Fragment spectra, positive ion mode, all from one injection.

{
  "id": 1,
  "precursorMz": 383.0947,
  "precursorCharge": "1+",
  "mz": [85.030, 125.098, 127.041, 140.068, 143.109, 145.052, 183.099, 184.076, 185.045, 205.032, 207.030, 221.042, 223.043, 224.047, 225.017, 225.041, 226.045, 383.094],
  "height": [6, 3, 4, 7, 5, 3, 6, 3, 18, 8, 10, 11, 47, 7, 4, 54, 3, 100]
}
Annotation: C15H20NaO10+; most likely C15H20O10 as [M+Na]+. No structure assigned. RT = 1.0 min.
Peaks:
  m/z 183.099 C8H16NaO3+
  m/z 185.045 C8H9O5+
  m/z 205.032 C5H10NaO7+
  m/z 221.042 C9H10NaO5+
  m/z 223.043 C5H12NaO8+
  m/z 383.094 precursor

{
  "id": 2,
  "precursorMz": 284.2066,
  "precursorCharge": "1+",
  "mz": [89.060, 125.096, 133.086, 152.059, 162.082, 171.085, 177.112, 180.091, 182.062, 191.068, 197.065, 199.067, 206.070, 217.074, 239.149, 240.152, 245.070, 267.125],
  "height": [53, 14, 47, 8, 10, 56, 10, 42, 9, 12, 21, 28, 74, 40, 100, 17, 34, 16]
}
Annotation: The ion is C12H30NO6+. This scan alone may not settle the call. RT = 1.1 min

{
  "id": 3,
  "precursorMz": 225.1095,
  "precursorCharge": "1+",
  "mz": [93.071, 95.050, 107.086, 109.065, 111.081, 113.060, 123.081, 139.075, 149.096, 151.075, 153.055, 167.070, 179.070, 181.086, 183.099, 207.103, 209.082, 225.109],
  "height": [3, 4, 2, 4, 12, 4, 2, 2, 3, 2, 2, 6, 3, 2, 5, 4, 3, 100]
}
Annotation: Best ion formula, uncertain: C10H18NaO4+. This scan alone may not settle the call. RT = 1.1 min.
Peaks:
  m/z 95.050 C6H7O+
  m/z 107.086 C8H11+
  m/z 109.065 C7H9O+
  m/z 111.081 C7H11O+
  m/z 113.060 C6H9O2+
  m/z 139.075 C8H11O2+ (loss of C2H7NaO2)
  m/z 151.075 C9H11O2+ (loss of CH7NaO2)
  m/z 183.099 C8H16NaO3+ (loss of C2H2O)
  m/z 225.109 precursor

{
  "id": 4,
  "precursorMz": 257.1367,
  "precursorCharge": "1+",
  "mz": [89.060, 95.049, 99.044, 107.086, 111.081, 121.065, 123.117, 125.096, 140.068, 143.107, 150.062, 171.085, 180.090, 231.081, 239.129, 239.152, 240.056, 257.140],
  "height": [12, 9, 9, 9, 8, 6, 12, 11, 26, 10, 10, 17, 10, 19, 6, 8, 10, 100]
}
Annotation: By mass alone: 143.107 C8H15O2+, 123.117 C9H15+, 121.065 C8H9O+, 111.081 C7H11O+, 107.086 C8H11+, 99.044 C5H7O2+, 89.060 C4H9O2+. RT = 1.0 min

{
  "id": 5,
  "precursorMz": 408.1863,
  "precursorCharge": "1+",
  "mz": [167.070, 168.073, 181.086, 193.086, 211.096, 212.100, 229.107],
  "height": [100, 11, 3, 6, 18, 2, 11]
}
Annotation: Tentatively COc1cc(CC(O)CO)cc(OC)c1OC1OC(CO)C(O)C(O)C1O or a related isomer (C17H26O10, [M+NH4]+). RT = 1.0 min.
Peaks:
  m/z 167.070 C9H11O3+
  m/z 193.086 C11H13O3+
  m/z 211.096 C11H15O4+
  m/z 229.107 C11H17O5+
Ranked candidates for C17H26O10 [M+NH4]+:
  COc1cc(CC(O)CO)cc(OC)c1OC1OC(CO)C(O)C(O)C1O, p=0.53
  Todatriol glucoside, COc1cc(CC(O)COC2OC(CO)C(O)C(O)C2O)cc(O)c1OC, p=0.10
  COc1cc(CC(O)COC2OC(CO)C(O)C(O)C2O)cc(OC)c1O, p=0.06
  other, p=0.31

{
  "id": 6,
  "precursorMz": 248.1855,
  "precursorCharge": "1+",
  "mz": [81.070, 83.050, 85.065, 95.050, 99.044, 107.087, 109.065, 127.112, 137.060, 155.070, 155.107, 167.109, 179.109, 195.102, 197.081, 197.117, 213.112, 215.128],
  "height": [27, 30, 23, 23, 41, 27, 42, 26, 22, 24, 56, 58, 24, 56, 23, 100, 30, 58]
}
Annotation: C12H26NO4+; most likely C12H22O4 as [M+NH4]+. No structure assigned. Much of the strong signal is not assigned to this ion. RT = 1.0 min

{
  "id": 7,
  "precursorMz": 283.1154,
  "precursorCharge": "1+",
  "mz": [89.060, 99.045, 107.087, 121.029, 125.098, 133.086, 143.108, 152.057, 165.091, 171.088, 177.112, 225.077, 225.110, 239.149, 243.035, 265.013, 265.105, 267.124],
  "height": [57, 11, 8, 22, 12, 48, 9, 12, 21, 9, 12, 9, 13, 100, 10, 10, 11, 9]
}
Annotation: Mass differences fit H2O to 265.105. By mass alone: 171.088 C6H11N4O2+, 89.060 C4H9O2+. RT = 1.0 min

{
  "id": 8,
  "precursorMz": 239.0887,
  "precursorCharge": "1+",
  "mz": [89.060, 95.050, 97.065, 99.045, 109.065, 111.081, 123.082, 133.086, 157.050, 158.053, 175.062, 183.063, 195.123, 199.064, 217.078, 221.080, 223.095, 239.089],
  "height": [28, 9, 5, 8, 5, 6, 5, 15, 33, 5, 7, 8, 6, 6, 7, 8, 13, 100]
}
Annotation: Best ion formula, uncertain: C10H16NaO5+. RT = 1.0 min.
Peaks:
  m/z 89.060 C4H9O2+
  m/z 95.050 C6H7O+
  m/z 97.065 C6H9O+
  m/z 99.045 C5H7O2+
  m/z 109.065 C7H9O+
  m/z 111.081 C7H11O+
  m/z 157.050 C7H9O4+ (loss of C3H7NaO)
  m/z 183.063 C7H12NaO4+ (loss of C3H4O)
  m/z 239.089 precursor

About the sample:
Listed for the study as a whole: Homo sapiens, environmental samples
Acquired on: Orbitrap (Q-Exactive)
Preparation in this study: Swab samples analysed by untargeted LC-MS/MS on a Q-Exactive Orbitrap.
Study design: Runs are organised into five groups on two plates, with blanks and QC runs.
Sample: material: swab
